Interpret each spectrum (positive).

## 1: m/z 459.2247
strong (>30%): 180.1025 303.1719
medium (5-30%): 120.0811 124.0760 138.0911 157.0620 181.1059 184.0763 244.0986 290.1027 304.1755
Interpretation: Low-mass fragments fit 124.0760 C7H10NO+, 120.0811 C8H10N+. Formula: undetermined. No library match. Retention time: 3.0 min.

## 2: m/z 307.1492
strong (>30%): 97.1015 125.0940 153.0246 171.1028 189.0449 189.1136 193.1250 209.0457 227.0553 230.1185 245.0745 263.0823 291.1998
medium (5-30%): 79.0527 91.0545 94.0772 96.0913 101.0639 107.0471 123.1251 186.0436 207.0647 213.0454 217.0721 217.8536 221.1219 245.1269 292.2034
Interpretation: Low-mass fragments fit 97.1015 C7H13+, 91.0545 C7H7+. Often a marker: 91.0545 (benzyl or tropylium); isomers are possible. Formula: undetermined. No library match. Retention time: 4.4 min.

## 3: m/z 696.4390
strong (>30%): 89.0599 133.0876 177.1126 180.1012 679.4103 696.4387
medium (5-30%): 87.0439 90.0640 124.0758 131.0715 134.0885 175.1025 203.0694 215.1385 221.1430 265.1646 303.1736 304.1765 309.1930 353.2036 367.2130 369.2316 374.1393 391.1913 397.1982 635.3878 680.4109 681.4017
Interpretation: Likely HO-PEG15-OH, OCCOCCOCCOCCOCCOCCOCCOCCOCCOCCOCCOCCOCCOCCOCCO (C30H62O16, [M+NH4]+). Likely class: Organooxygen compounds. Retention time: 2.9 min.
Possible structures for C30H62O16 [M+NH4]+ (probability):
HO-PEG15-OH, OCCOCCOCCOCCOCCOCCOCCOCCOCCOCCOCCOCCOCCOCCOCCO, p=0.72
something else, p=0.28
Assigned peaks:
696.4387 precursor
679.4103 C30H63O16+ loss of NH3
635.3878 C28H59O15+ (*OCCOCCOCCOCCOCCOCCOCCOCCOCCOCCOCCOCCOCCOCCO)
369.2316 C23H31NO3+•
367.2130 C20H31O6+
309.1930 C14H29O7+ (*CCOCCOCCOCCOCCOCCOCCO)
304.1765 C14H26NO6+
265.1646 C12H25O6+ (*CCOCCOCCOCCOCCOCCO)
177.1126 C8H17O4+ (*CCOCCOCCOCCO)
131.0715 C6H11O3+
89.0599 C4H9O2+ (*CCOCCO)
87.0439 C4H7O2+

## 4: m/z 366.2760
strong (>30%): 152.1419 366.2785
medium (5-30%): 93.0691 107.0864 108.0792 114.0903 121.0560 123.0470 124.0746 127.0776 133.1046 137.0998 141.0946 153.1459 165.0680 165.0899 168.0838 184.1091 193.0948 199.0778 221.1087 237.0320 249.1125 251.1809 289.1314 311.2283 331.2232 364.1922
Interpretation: Low-mass fragments fit 107.0864 C8H11+. Formula: undetermined. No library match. Retention time: 3.2 min.

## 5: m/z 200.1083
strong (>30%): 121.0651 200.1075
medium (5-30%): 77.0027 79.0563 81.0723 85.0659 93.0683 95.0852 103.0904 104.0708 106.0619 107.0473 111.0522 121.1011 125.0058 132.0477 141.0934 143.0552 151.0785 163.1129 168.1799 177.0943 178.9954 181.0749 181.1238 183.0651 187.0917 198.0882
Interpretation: Low-mass fragments fit 121.1011 C9H13+, 121.0651 C8H9O+, 95.0852 C7H11+. Formula: undetermined. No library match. Retention time: 3.2 min.

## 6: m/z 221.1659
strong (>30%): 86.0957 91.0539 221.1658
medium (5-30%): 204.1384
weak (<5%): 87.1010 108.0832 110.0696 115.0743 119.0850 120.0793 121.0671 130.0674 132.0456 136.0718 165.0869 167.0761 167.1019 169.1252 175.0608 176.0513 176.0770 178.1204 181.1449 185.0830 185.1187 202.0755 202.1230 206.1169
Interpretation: C13H21N2O+; most likely C13H20N2O as [M+H]+. No structure assigned. Likely class: Benzene and substituted derivatives. A better scan would help confirm this. Retention time: 2.7 min.
Possible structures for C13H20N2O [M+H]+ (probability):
N-(5-aminopentyl)-2-phenylacetamide, NCCCCCNC(=O)Cc1ccccc1 (in silico), p=0.21
something else, p=0.79
Assigned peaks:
221.1658 precursor
204.1384 C13H18NO+ loss of NH3
119.0850 C9H11+
91.0539 C7H7+
86.0957 C5H12N+

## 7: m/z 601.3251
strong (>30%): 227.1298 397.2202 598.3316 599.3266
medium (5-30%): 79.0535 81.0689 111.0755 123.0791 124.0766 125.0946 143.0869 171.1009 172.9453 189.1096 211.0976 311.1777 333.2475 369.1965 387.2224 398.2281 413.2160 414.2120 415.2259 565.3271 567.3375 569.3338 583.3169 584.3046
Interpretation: Low-mass fragments fit 124.0766 C7H10NO+. Formula: undetermined. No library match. Retention time: 4.4 min.

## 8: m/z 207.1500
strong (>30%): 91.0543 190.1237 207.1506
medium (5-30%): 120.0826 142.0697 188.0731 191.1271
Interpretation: C12H19N2O+; most likely C12H18N2O as [M+H]+. No structure assigned. A better scan would help confirm this. Retention time: 2.6 min.
Assigned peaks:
207.1506 precursor
190.1237 C12H16NO+ loss of NH3
91.0543 C7H7+

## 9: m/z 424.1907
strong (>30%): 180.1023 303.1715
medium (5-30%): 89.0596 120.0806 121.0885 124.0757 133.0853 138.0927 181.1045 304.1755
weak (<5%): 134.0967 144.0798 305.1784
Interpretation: Low-mass fragments fit 120.0806 C8H10N+, 89.0596 C4H9O2+. Formula: undetermined. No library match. Retention time: 2.9 min.

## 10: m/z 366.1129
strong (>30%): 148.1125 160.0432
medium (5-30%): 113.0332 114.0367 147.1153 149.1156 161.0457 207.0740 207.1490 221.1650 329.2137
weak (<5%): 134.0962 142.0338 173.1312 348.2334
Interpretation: C16H20N3O5S+; most likely C16H19N3O5S as [M+H]+. No structure assigned. Retention time: 2.8 min.
Possible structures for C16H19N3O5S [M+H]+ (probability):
Amoxicillin, CC1(C)SC2C(NC(=O)C(N)c3ccc(O)cc3)C(=O)N2C1C(=O)O, p=0.10
amoxicillin diketopiperazine, CC1(C)SC(C2NC(=O)C(c3ccc(O)cc3)NC2=O)NC1C(=O)O, p=0.03
something else, p=0.87
Assigned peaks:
160.0432 C6H10NO2S+
148.1125 C10H14N+
134.0962 C9H12N+
114.0367 C5H8NS+

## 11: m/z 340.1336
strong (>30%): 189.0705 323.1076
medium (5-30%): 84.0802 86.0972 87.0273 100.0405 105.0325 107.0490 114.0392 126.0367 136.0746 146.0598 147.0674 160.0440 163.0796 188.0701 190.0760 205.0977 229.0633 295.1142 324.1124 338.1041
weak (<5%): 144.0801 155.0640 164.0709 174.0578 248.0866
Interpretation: [M+H]+ of C15H21N3O4S; best candidate, uncertain: CC1(C)SC(CNC(=O)C(N)c2ccc(O)cc2)NC1C(=O)O. Likely class: Carboxylic acids and derivatives. Retention time: 2.5 min.
Possible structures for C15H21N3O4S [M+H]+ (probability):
CC1(C)SC(CNC(=O)C(N)c2ccc(O)cc2)NC1C(=O)O, p=0.69
something else, p=0.31
Assigned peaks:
323.1076 C15H19N2O4S+ loss of NH3
248.0866 C12H14N3OS+ loss of C3H8O3
205.0977 C11H13N2O2+
189.0705 C7H13N2O2S+
188.0701 C11H10NO2+
164.0709 C9H10NO2+
163.0796 C7H15O2S+
160.0440 C6H10NO2S+
155.0640 C7H11N2S+
146.0598 C9H8NO+
126.0367 C6H8NS+
107.0490 C7H7O+
100.0405 C4H6NO2+
87.0273 C4H7S+
86.0972 C5H12N+
84.0802 C5H10N+

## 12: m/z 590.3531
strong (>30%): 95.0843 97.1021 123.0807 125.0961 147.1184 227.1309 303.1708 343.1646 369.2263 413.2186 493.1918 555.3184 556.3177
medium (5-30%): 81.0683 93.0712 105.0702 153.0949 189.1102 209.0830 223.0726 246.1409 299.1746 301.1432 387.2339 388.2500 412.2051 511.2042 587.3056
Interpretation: Low-mass fragments fit 123.0807 C8H11O+, 105.0702 C8H9+, 97.1021 C7H13+. Formula: undetermined. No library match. Retention time: 4.3 min.

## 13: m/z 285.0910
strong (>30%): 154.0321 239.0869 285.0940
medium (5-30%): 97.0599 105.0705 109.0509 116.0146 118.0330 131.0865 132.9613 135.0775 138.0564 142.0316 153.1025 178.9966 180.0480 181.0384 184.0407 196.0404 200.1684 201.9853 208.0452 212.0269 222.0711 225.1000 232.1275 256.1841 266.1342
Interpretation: Low-mass fragments fit 153.1025 C8H13N2O+, 131.0865 C10H11+, 105.0705 C8H9+. Formula: undetermined. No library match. Retention time: 2.5 min.

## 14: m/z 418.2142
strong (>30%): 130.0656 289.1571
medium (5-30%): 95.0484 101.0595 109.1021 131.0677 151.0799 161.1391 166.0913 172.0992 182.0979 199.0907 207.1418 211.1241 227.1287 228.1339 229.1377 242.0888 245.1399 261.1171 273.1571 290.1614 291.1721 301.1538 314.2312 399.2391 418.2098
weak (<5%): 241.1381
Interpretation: C25H28N3O3+; most likely C25H27N3O3 as [M+H]+. No structure assigned. A better scan would help confirm this. Retention time: 4.1 min.
Assigned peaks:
418.2098 precursor
291.1721 C16H23N2O3+
289.1571 C19H19N3+•
211.1241 C14H15N2+
130.0656 C9H8N+
109.1021 C8H13+
101.0595 C5H9O2+

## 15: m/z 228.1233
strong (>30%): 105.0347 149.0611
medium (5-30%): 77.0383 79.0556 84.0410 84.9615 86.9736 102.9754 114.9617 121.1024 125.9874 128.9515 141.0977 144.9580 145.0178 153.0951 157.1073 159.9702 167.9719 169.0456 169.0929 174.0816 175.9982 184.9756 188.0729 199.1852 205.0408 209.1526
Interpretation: Likely 2-(2-Hydroxyethoxy)ethyl benzoate, O=C(OCCOCCO)c1ccccc1 (C11H14O4, [M+NH4]+). Likely class: Benzene and substituted derivatives. A better scan would help confirm this. Retention time: 2.4 min.
Possible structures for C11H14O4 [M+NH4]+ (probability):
2-(2-Hydroxyethoxy)ethyl benzoate, O=C(OCCOCCO)c1ccccc1, p=0.74
something else, p=0.26
Assigned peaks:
149.0611 C9H9O2+ (*CCOC(=O)c1ccccc1)
121.1024 C9H13+
105.0347 C7H5O+ benzoyl
77.0383 C6H5+ phenyl

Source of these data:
Organism or sample type: Homo sapiens
Acquired on: maXis
Extract: ethanol extraction
Clinical group: rotavirus vaccine responder
Recent antibiotic use: <1 week
Material: stool
Project: CMI - UVA Fecal Metabolomics 10.11.2018
Tags: CMI, GNPS, Fecal, Metabolomics
MassIVE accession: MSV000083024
